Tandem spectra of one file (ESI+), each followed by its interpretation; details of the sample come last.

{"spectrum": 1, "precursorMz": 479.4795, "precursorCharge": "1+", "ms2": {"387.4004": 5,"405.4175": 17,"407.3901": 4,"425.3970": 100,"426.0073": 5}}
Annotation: Ion formula probably C32H63O2+. This scan alone may not settle the call. Much of the strong signal is not assigned to this ion. Retention time: 68.5 min.

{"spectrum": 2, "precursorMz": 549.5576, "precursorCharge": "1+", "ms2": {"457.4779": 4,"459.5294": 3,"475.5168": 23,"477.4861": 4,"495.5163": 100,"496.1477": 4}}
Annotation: Ion formula probably C37H73O2+. This scan alone may not settle the call. Retention time: 68.4 min.

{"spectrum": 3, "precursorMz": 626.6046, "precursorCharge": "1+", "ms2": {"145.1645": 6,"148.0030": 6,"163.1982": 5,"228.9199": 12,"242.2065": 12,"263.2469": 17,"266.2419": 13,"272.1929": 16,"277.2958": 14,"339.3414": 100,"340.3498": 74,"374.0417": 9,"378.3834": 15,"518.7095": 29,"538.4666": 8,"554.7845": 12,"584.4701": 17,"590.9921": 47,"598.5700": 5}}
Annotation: Ion formula probably C39H80NO4+. This scan alone may not settle the call. Retention time: 68.5 min.

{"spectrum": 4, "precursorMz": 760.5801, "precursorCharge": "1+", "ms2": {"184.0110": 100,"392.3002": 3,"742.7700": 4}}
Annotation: Composition C42H83NO8P+; not identified further. This scan alone may not settle the call. Retention time: 68.6 min.

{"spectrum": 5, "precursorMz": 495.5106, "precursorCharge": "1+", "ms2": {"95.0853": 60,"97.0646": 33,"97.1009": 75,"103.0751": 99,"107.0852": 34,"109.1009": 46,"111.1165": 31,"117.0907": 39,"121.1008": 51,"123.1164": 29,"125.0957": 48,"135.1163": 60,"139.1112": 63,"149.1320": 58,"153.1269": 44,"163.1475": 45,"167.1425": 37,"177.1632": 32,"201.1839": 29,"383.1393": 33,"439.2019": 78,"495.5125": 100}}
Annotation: Ion formula probably C33H67O2+. Retention time: 68.4 min.
Fragment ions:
m/z 495.5125 C33H67O2+ (precursor)
m/z 201.1839 C12H25O2+
m/z 177.1632 C13H21+
m/z 167.1425 C11H19O+
m/z 163.1475 C12H19+
m/z 153.1269 C10H17O+
m/z 149.1320 C11H17+
m/z 139.1112 C9H15O+
m/z 135.1163 C10H15+
m/z 125.0957 C8H13O+
m/z 123.1164 C9H15+
m/z 121.1008 C9H13+
m/z 117.0907 C6H13O2+
m/z 111.1165 C8H15+
m/z 109.1009 C8H13+
m/z 107.0852 C8H11+
m/z 103.0751 C5H11O2+
m/z 97.1009 C7H13+
m/z 97.0646 C6H9O+
m/z 95.0853 C7H11+

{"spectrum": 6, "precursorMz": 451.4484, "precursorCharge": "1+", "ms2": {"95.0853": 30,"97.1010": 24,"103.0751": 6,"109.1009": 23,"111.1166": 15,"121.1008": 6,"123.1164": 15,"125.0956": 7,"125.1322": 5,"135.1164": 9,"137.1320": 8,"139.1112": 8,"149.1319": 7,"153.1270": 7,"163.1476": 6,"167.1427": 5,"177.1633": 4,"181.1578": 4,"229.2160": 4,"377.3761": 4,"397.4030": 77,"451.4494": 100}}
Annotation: Ranked ion formulas (unconfirmed): C30H59O2+ 0.90. Under C30H59O2+: fragments: 397.4030 C26H53O2+, 377.3761 C26H49O+, 229.2160 C14H29O2+, 181.1578 C12H21O+, 177.1633 C13H21+, 167.1427 C11H19O+, 163.1476 C12H19+, 153.1270 C10H17O+, 149.1319 C11H17+, 139.1112 C9H15O+, 137.1320 C10H17+, 135.1164 C10H15+, 125.1322 C9H17+, 125.0956 C8H13O+, 123.1164 C9H15+, 121.1008 C9H13+, 111.1166 C8H15+, 109.1009 C8H13+, 103.0751 C5H11O2+, 97.1010 C7H13+, 95.0853 C7H11+. Retention time: 68.3 min.

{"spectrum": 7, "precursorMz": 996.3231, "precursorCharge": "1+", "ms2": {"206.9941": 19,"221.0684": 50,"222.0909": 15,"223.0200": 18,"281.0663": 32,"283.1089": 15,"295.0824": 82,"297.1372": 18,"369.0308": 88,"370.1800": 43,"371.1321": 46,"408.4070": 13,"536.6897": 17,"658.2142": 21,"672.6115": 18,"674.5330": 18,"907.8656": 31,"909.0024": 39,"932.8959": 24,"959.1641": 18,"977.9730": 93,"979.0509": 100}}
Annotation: Reads as siloxane background ion. This scan alone may not settle the call. Retention time: 68.5 min.

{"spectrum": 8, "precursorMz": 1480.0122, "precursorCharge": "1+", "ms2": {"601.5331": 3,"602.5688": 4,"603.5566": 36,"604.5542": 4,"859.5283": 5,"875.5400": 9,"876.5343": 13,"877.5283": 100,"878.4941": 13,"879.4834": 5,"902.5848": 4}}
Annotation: Ion formula probably C81H150NaO17P2+. This scan alone may not settle the call. Much of the strong signal is not assigned to this ion. Retention time: 68.6 min.

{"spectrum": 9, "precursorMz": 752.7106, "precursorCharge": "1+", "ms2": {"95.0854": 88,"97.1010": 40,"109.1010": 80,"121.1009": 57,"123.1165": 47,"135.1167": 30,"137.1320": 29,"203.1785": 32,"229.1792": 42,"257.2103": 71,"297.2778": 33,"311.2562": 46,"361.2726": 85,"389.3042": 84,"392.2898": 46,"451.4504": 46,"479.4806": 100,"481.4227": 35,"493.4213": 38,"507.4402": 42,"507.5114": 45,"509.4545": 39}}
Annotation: Ion formula probably C47H94NO5+. Retention time: 68.4 min.
Fragment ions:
m/z 509.4545 C32H61O4+
m/z 507.5114 C34H67O2+
m/z 481.4227 C30H57O4+
m/z 479.4806 C32H63O2+
m/z 451.4504 C30H59O2+
m/z 389.3042 C25H41O3+
m/z 361.2726 C23H37O3+
m/z 311.2562 C19H35O3+
m/z 297.2778 C19H37O2+
m/z 257.2103 C15H29O3+
m/z 229.1792 C13H25O3+
m/z 203.1785 C15H23+
m/z 137.1320 C10H17+
m/z 135.1167 C10H15+
m/z 123.1165 C9H15+
m/z 121.1009 C9H13+
m/z 109.1010 C8H13+
m/z 97.1010 C7H13+
m/z 95.0854 C7H11+

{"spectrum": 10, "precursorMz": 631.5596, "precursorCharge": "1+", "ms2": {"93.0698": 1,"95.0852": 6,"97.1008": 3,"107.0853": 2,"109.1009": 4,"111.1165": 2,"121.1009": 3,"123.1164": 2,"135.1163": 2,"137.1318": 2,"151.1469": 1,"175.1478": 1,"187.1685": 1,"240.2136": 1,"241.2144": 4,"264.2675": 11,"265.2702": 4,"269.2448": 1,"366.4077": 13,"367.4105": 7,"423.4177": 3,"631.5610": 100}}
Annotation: Small ions: 137.1318 C10H17+, 135.1163 C10H15+, 123.1164 C9H15+, 121.1009 C9H13+, 111.1165 C8H15+, 109.1009 C8H13+, 107.0853 C8H11+, 97.1008 C7H13+, 95.0852 C7H11+, 93.0698 C7H9+. Retention time: 68.7 min.

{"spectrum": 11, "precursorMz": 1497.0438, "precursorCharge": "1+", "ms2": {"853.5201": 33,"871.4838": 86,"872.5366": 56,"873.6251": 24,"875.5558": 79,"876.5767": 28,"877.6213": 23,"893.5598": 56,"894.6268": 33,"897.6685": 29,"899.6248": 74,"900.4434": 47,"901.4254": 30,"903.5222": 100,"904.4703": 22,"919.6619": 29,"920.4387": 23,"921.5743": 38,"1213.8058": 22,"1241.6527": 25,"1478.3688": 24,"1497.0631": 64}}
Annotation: Ion formula probably C81H153NNaO17P2+. Another ion of the same compound would help confirm this. Much of the strong signal is not assigned to this ion. Retention time: 68.3 min.

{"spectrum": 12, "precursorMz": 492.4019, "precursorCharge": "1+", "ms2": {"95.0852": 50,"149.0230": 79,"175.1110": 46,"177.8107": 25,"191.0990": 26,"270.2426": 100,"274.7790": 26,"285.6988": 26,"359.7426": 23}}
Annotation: Ion formula probably C30H54NO4+. Retention time: 68.1 min.
Fragment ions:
m/z 270.2426 C16H32NO2+
m/z 175.1110 C12H15O+
m/z 149.0230 C8H5O3+
m/z 95.0852 C7H11+

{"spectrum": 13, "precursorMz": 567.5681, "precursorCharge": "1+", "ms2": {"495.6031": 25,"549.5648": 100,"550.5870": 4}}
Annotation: Ion formula probably C37H75O3+. This scan alone may not settle the call. Retention time: 68.3 min.

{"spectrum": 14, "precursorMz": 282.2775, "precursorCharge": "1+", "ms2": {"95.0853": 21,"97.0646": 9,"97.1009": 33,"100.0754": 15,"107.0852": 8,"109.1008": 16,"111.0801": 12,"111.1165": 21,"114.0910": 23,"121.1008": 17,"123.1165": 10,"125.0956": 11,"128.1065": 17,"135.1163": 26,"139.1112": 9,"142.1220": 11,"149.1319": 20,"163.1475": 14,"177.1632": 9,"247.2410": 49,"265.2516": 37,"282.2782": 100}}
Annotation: A weak lead: FA 18:1 amide, C18H35NO, [M+H]+. Retention time: 68.7 min.
Fragment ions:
m/z 282.2782 C18H36NO+ (precursor)
m/z 265.2516 C18H33O+ (loss of NH3)
m/z 247.2410 C18H31+ (loss of H2O + NH3)
m/z 149.1319 C11H17+ (loss of C7H19NO)
m/z 142.1220 C8H16NO+ (loss of C10H20)
m/z 139.1112 C9H15O+ (loss of C9H21N)
m/z 135.1163 C10H15+ (loss of C8H21NO)
m/z 128.1065 C7H14NO+ (loss of C11H22)
m/z 125.0956 C8H13O+ (loss of C10H23N)
m/z 123.1165 C9H15+ (loss of C9H21NO)
m/z 121.1008 C9H13+ (loss of C9H23NO)
m/z 114.0910 C6H12NO+ (loss of C12H24)
m/z 111.1165 C8H15+ (loss of C10H21NO)
m/z 111.0801 C7H11O+ (loss of C11H25N)
m/z 109.1008 C8H13+ (loss of C10H23NO)
m/z 107.0852 C8H11+ (loss of C10H25NO)
m/z 100.0754 C5H10NO+ (loss of C13H26)
m/z 97.1009 C7H13+ (loss of C11H23NO)
m/z 97.0646 C6H9O+ (loss of C12H27N)
m/z 95.0853 C7H11+ (loss of C11H25NO)

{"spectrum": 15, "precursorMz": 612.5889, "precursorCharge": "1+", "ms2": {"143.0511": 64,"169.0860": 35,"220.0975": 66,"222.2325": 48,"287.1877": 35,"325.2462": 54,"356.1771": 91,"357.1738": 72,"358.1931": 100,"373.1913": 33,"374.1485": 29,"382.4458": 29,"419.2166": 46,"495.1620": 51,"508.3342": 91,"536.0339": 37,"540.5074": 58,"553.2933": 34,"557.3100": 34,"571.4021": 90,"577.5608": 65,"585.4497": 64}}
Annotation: Ion formula probably C38H78NO4+. Retention time: 68.7 min.

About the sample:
Organism or sample type: Mus musculus
Mass spectrometer: LTQ Orbitrap Velos
Strain: C57BL/6J
Treatment: wild-type West Nile virus
Method: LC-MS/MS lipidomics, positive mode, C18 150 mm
Extract: MPLEx chloroform/methanol, lipid phase
Time: 4 days
Material: brain cortex
Project: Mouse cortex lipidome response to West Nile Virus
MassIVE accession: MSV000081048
